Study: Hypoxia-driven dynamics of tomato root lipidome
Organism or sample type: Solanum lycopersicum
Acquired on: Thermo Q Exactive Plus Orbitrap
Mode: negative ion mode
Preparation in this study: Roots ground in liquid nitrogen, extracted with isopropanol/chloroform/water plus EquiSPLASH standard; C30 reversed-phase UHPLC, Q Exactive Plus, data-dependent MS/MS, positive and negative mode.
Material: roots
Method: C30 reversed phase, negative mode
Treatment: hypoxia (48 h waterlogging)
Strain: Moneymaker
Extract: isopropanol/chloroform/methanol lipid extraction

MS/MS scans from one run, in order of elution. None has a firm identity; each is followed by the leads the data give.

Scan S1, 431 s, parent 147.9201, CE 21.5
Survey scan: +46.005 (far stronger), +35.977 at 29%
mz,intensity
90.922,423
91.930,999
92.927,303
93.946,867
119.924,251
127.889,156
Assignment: Reads as inorganic or metal-containing ion. Confidence 0.80.

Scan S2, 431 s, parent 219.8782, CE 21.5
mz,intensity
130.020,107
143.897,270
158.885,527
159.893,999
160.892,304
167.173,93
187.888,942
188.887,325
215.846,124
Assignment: Reads as inorganic or metal-containing ion. Confidence 0.80.

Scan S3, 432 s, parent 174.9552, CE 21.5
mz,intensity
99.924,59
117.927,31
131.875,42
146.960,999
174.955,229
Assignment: Reads as inorganic or metal-containing ion. Confidence 0.80.

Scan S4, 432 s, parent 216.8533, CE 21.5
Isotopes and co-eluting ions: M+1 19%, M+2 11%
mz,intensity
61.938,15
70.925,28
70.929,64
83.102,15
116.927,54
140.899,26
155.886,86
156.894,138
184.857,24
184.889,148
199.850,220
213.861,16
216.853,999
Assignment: Reads as inorganic or metal-containing ion. Confidence 0.80.

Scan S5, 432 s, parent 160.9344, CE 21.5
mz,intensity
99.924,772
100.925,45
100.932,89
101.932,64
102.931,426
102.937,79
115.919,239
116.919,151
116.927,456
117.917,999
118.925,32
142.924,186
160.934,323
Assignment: Reads as inorganic or metal-containing ion. Confidence 0.80. The spectrum may be mixed.

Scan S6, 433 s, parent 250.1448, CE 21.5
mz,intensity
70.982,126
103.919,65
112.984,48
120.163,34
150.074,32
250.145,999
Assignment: Reads as inorganic or metal-containing ion. A better scan would help confirm this. Confidence 0.78.

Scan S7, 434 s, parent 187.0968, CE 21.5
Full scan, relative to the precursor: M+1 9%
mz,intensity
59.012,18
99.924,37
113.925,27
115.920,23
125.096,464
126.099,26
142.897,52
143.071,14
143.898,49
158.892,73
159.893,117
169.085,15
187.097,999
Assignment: Reads as inorganic or metal-containing ion. A better scan would help confirm this. Confidence 0.78.

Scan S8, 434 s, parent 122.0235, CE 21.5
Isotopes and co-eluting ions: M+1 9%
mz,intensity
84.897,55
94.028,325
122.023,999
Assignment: Reads as inorganic or metal-containing ion. A better scan would help confirm this. Confidence 0.78.

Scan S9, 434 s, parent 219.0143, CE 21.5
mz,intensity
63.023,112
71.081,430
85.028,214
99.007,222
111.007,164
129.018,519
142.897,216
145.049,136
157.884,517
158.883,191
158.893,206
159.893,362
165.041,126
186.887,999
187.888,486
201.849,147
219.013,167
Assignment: Reads as inorganic or metal-containing ion. Confidence 0.80.

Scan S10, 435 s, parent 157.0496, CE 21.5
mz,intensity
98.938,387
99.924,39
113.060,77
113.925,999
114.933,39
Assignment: Reads as inorganic or metal-containing ion. Confidence 0.80. The spectrum may be mixed.

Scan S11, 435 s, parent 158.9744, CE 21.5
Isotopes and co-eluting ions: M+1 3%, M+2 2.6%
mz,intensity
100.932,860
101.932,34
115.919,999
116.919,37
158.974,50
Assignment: Reads as inorganic or metal-containing ion. Confidence 0.80.

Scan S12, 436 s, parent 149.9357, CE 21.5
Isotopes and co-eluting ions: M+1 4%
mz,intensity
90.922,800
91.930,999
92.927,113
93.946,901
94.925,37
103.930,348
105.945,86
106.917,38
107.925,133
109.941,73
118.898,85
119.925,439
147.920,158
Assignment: Reads as inorganic or metal-containing ion. Confidence 0.80.

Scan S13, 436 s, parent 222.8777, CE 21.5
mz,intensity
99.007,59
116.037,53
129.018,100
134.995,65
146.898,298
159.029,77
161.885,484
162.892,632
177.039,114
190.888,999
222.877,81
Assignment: Reads as inorganic or metal-containing ion. Confidence 0.80.

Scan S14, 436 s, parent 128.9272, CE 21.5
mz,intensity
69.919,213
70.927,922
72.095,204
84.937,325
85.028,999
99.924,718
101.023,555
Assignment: Reads as inorganic or metal-containing ion. A better scan would help confirm this. Confidence 0.78. The spectrum may be mixed.

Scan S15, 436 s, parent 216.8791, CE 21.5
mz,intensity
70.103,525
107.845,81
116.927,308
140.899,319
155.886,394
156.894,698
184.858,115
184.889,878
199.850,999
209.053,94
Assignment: Reads as inorganic or metal-containing ion. Confidence 0.80. The spectrum may be mixed.

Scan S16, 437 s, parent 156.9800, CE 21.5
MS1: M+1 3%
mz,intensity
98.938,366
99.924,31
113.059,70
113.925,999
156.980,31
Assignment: Reads as inorganic or metal-containing ion. Confidence 0.80.

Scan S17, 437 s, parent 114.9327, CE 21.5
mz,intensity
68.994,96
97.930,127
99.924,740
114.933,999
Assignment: Reads as inorganic or metal-containing ion. A better scan would help confirm this. Confidence 0.78.

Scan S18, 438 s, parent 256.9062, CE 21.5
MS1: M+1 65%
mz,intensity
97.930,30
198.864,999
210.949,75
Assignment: Reads as inorganic or metal-containing ion. A better scan would help confirm this. Confidence 0.78.

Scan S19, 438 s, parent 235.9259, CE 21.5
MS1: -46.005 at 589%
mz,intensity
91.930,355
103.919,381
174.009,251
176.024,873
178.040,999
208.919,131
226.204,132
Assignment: Reads as inorganic or metal-containing ion. A better scan would help confirm this. Confidence 0.78.

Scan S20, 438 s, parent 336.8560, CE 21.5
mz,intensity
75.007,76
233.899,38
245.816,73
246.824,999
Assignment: Reads as inorganic or metal-containing ion. Confidence 0.80.

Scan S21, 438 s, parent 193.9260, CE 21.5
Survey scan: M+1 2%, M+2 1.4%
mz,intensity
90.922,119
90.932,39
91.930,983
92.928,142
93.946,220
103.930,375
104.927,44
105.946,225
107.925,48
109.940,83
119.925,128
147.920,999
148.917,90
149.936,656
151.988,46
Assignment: Reads as inorganic or metal-containing ion. Confidence 0.80.

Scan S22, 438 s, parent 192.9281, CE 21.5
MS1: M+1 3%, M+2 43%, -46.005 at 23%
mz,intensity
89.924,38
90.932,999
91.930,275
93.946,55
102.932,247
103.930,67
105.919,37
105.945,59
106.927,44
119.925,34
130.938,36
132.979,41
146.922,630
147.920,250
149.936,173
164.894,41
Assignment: Reads as inorganic or metal-containing ion. Confidence 0.80.

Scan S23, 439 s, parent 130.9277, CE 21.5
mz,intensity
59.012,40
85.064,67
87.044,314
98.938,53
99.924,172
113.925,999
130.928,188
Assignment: Reads as inorganic or metal-containing ion. Confidence 0.80.

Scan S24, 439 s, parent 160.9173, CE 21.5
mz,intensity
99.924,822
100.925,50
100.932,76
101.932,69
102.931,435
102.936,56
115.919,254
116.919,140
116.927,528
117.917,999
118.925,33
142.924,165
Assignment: Reads as inorganic or metal-containing ion. Confidence 0.80. The spectrum may be mixed.

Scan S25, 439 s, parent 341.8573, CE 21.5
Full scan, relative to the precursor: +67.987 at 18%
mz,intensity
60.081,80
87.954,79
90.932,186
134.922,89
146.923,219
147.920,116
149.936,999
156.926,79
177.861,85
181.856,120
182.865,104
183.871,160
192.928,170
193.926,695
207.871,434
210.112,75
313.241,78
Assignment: Reads as inorganic or metal-containing ion. Confidence 0.80.
